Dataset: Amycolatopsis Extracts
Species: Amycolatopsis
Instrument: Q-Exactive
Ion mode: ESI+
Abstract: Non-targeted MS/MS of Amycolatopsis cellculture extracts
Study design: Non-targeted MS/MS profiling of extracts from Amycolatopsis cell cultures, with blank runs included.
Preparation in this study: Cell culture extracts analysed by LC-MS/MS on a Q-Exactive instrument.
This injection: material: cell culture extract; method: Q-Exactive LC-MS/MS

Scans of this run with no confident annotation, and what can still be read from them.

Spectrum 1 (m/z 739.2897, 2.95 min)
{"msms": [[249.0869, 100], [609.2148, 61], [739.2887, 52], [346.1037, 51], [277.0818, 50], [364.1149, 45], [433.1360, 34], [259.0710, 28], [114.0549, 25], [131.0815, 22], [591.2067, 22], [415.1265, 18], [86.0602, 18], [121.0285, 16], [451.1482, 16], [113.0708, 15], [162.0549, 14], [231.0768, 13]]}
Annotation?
Tentatively Amychelin, O=CN(O)CCCC(NC(=O)C(CO)NC(=O)C(CO)NC(=O)C(CO)NC(=O)C1COC(c2ccccc2O)=N1)C(=O)NC1CCCN(O)C1=O or a related isomer (C30H42N8O14, [M+H]+). Class: Carboxylic acids and derivatives.
Possible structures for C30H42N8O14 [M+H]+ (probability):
  42% Amychelin, O=CN(O)CCCC(NC(=O)C(CO)NC(=O)C(CO)NC(=O)C(CO)NC(=O)C1COC(c2ccccc2O)=N1)C(=O)NC1CCCN(O)C1=O
  58% not listed
Annotated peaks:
  86.0602: C4H8NO+
  113.0708: C5H9N2O+
  114.0549: C5H8NO2+
  121.0285: C7H5O2+
  131.0815: C5H11N2O2+
  162.0549: C9H8NO2+
  231.0768: C12H11N2O3+
  249.0869: C12H13N2O4+
  259.0710: C13H11N2O4+
  277.0818: C13H13N2O5+
  739.2887: C30H43N8O14+ (precursor)

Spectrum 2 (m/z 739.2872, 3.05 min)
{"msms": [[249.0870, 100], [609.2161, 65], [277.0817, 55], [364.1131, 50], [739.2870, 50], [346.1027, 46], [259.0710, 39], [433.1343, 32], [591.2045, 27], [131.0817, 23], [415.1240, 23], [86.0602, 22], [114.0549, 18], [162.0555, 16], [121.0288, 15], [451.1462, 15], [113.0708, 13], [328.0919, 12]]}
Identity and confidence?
Tentatively Amychelin, O=CN(O)CCCC(NC(=O)C(CO)NC(=O)C(CO)NC(=O)C(CO)NC(=O)C1COC(c2ccccc2O)=N1)C(=O)NC1CCCN(O)C1=O or a related isomer (C30H42N8O14, [M+H]+). Class: Carboxylic acids and derivatives.
Possible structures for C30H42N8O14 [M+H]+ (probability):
  42% Amychelin, O=CN(O)CCCC(NC(=O)C(CO)NC(=O)C(CO)NC(=O)C(CO)NC(=O)C1COC(c2ccccc2O)=N1)C(=O)NC1CCCN(O)C1=O
  58% not listed
Annotated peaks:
  86.0602: C4H8NO+
  113.0708: C5H9N2O+
  114.0549: C5H8NO2+
  121.0288: C7H5O2+
  131.0817: C5H11N2O2+
  162.0555: C9H8NO2+
  249.0870: C12H13N2O4+
  259.0710: C13H11N2O4+
  277.0817: C13H13N2O5+
  346.1027: C16H16N3O6+
  591.2045: C25H31N6O11+
  739.2870: C30H43N8O14+ (precursor)

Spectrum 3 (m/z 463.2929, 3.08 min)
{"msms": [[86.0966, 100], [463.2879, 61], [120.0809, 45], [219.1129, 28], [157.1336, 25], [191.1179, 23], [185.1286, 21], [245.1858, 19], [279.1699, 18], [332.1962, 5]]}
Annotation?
Tentative formulas, best first: C24H39N4O5+ (100% of fragment height). By mass alone: 120.0809 C8H10N+, 86.0966 C5H12N+. Often a marker: 120.0809 (phenylalanine immonium), 86.0966 (leucine or isoleucine immonium); isomers are possible.

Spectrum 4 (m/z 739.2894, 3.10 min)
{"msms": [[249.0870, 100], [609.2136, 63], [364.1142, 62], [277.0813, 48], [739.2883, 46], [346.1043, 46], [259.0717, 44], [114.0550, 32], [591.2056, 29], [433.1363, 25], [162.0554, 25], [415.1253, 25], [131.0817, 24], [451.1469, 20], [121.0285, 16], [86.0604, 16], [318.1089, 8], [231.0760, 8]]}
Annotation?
Tentatively Amychelin, O=CN(O)CCCC(NC(=O)C(CO)NC(=O)C(CO)NC(=O)C(CO)NC(=O)C1COC(c2ccccc2O)=N1)C(=O)NC1CCCN(O)C1=O or a related isomer (C30H42N8O14, [M+H]+).
Possible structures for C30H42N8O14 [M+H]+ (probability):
  42% Amychelin, O=CN(O)CCCC(NC(=O)C(CO)NC(=O)C(CO)NC(=O)C(CO)NC(=O)C1COC(c2ccccc2O)=N1)C(=O)NC1CCCN(O)C1=O
  58% not listed
Annotated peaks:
  86.0604: C4H8NO+
  114.0550: C5H8NO2+
  121.0285: C7H5O2+
  131.0817: C5H11N2O2+
  162.0554: C9H8NO2+
  231.0760: C12H11N2O3+
  249.0870: C12H13N2O4+
  277.0813: C13H13N2O5+
  739.2883: C30H43N8O14+ (precursor)

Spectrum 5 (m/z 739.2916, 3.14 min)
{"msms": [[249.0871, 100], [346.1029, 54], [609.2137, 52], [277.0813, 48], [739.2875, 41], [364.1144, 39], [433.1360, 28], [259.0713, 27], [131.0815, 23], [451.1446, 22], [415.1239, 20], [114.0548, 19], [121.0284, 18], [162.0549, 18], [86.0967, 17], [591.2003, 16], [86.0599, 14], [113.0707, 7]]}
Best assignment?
Tentatively Amychelin, O=CN(O)CCCC(NC(=O)C(CO)NC(=O)C(CO)NC(=O)C(CO)NC(=O)C1COC(c2ccccc2O)=N1)C(=O)NC1CCCN(O)C1=O or a related isomer (C30H42N8O14, [M+H]+).
Possible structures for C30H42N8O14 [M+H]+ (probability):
  42% Amychelin, O=CN(O)CCCC(NC(=O)C(CO)NC(=O)C(CO)NC(=O)C(CO)NC(=O)C1COC(c2ccccc2O)=N1)C(=O)NC1CCCN(O)C1=O
  58% not listed
Annotated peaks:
  86.0599: C4H8NO+
  86.0967: C5H12N+
  113.0707: C5H9N2O+
  114.0548: C5H8NO2+
  121.0284: C7H5O2+
  131.0815: C5H11N2O2+
  162.0549: C9H8NO2+
  249.0871: C12H13N2O4+
  259.0713: C13H11N2O4+
  277.0813: C13H13N2O5+
  346.1029: C16H16N3O6+
  591.2003: C20H31N8O13+
  739.2875: C30H43N8O14+ (precursor)

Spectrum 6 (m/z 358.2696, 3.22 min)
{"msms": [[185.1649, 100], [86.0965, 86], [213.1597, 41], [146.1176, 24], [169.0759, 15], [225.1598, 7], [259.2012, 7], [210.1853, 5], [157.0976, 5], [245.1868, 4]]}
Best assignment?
Tentatively Leu-Leu-Ile, CCC(C)C(NC(=O)C(CC(C)C)NC(=O)C(N)CC(C)C)C(=O)O or a related isomer (C18H35N3O4, [M+H]+). Class: Polypeptides.
Annotated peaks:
  86.0965: C5H12N+
  146.1176: C7H16NO2+
  157.0976: C7H13N2O2+
  169.0759: C11H9N2+
  185.1649: C10H21N2O+
  210.1853: C13H24NO+
  213.1597: C11H21N2O2+
  225.1598: C12H21N2O2+
  245.1868: C12H25N2O3+
  259.2012: C13H27N2O3+

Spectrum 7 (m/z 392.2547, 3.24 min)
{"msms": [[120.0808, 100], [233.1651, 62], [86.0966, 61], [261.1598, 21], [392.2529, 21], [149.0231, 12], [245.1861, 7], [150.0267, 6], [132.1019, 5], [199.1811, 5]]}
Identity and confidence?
Tentatively Phe-Leu-Ile, CCC(C)C(NC(=O)C(CC(C)C)NC(=O)C(N)Cc1ccccc1)C(=O)O or a related isomer (C21H33N3O4, [M+H]+).
Annotated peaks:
  86.0966: C5H12N+
  120.0808: C8H10N+
  132.1019: C6H14NO2+
  149.0231: C8H5O3+
  199.1811: C11H23N2O+
  233.1651: C14H21N2O+
  245.1861: C12H25N2O3+
  261.1598: C15H21N2O2+
  392.2529: C21H34N3O4+ (precursor)

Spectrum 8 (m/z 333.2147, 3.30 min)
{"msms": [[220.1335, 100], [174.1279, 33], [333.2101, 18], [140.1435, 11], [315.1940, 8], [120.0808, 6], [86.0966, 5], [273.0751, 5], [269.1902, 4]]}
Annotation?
By mass alone: 140.1435 C9H18N+, 120.0808 C8H10N+, 86.0966 C5H12N+.

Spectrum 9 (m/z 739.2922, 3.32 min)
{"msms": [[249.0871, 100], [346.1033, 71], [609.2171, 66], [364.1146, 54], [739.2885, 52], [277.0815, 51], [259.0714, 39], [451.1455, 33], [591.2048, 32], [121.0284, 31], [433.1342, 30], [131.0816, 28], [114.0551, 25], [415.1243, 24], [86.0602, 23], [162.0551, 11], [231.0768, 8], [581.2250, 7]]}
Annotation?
Tentatively Amychelin, O=CN(O)CCCC(NC(=O)C(CO)NC(=O)C(CO)NC(=O)C(CO)NC(=O)C1COC(c2ccccc2O)=N1)C(=O)NC1CCCN(O)C1=O or a related isomer (C30H42N8O14, [M+H]+). Class: Carboxylic acids and derivatives.
Possible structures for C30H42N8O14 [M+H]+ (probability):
  42% Amychelin, O=CN(O)CCCC(NC(=O)C(CO)NC(=O)C(CO)NC(=O)C(CO)NC(=O)C1COC(c2ccccc2O)=N1)C(=O)NC1CCCN(O)C1=O
  58% not listed
Annotated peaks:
  86.0602: C4H8NO+
  114.0551: C5H8NO2+
  121.0284: C7H5O2+
  131.0816: C5H11N2O2+
  162.0551: C9H8NO2+
  231.0768: C12H11N2O3+
  249.0871: C12H13N2O4+
  259.0714: C13H11N2O4+
  277.0815: C13H13N2O5+
  739.2885: C30H43N8O14+ (precursor)

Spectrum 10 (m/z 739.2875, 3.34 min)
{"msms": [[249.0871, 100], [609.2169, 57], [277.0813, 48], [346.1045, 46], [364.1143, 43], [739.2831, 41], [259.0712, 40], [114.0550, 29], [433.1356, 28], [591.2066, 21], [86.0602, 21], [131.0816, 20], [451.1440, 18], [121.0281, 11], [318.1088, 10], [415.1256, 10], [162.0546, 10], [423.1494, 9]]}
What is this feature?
Tentatively Amychelin, O=CN(O)CCCC(NC(=O)C(CO)NC(=O)C(CO)NC(=O)C(CO)NC(=O)C1COC(c2ccccc2O)=N1)C(=O)NC1CCCN(O)C1=O or a related isomer (C30H42N8O14, [M+H]+). Class: Carboxylic acids and derivatives.
Possible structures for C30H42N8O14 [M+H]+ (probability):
  42% Amychelin, O=CN(O)CCCC(NC(=O)C(CO)NC(=O)C(CO)NC(=O)C(CO)NC(=O)C1COC(c2ccccc2O)=N1)C(=O)NC1CCCN(O)C1=O
  58% not listed
Annotated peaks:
  86.0602: C4H8NO+
  114.0550: C5H8NO2+
  121.0281: C7H5O2+
  131.0816: C5H11N2O2+
  162.0546: C9H8NO2+
  249.0871: C12H13N2O4+
  259.0712: C13H11N2O4+
  277.0813: C13H13N2O5+
  739.2831: C30H43N8O14+ (precursor)

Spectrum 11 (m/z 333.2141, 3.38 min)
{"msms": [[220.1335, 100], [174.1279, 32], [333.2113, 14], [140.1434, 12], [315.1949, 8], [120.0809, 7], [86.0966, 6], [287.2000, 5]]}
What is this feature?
By mass alone: 140.1434 C9H18N+, 120.0809 C8H10N+, 86.0966 C5H12N+.

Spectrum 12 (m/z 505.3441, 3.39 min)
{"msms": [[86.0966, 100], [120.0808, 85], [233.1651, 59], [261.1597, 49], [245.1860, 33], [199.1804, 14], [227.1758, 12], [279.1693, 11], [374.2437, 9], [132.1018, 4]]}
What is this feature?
Tentative formulas, best first: C32H45N2O3+ (91% of fragment height). By mass alone: 120.0808 C8H10N+, 86.0966 C5H12N+. Often a marker: 120.0808 (phenylalanine immonium), 86.0966 (leucine or isoleucine immonium); isomers are possible.

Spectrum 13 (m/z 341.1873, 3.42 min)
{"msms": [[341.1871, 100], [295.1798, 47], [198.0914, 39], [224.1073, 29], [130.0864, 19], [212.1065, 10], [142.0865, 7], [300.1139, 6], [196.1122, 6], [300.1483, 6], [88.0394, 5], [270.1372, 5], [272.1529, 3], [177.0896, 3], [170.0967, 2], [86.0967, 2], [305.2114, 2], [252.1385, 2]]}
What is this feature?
Likely formula C20H24N2O3 ([M+H]+, ion C20H25N2O3+).
Annotated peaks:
  86.0967: C5H12N+
  88.0394: C3H6NO2+
  130.0864: C6H12NO2+
  142.0865: C7H12NO2+
  170.0967: C12H12N+
  196.1122: C14H14N+
  198.0914: C13H12NO+
  212.1065: C14H14NO+
  224.1073: C15H14NO+
  252.1385: C17H18NO+
  270.1372: C16H18N2O2+•
  295.1798: C19H23N2O+
  300.1483: C17H20N2O3+•
  341.1871: C20H25N2O3+ (precursor)

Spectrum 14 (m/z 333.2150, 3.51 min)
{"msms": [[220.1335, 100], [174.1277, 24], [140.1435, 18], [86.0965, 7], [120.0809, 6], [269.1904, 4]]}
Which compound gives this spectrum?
By mass alone: 140.1435 C9H18N+, 120.0809 C8H10N+, 86.0965 C5H12N+.

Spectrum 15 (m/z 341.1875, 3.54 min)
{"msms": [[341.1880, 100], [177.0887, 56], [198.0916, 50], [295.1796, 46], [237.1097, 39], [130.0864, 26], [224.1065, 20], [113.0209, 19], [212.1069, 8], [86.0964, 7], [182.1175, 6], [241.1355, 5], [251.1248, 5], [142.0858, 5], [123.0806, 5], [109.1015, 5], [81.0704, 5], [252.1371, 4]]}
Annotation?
Likely formula C20H24N2O3 ([M+H]+, ion C20H25N2O3+). This scan alone may not settle the call.
Annotated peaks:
  81.0704: C6H9+
  86.0964: C5H12N+
  109.1015: C8H13+
  123.0806: C8H11O+
  130.0864: C6H12NO2+
  142.0858: C7H12NO2+
  182.1175: C10H16NO2+
  198.0916: C13H12NO+
  212.1069: C14H14NO+
  224.1065: C15H14NO+
  295.1796: C19H23N2O+
  341.1880: C20H25N2O3+ (precursor)
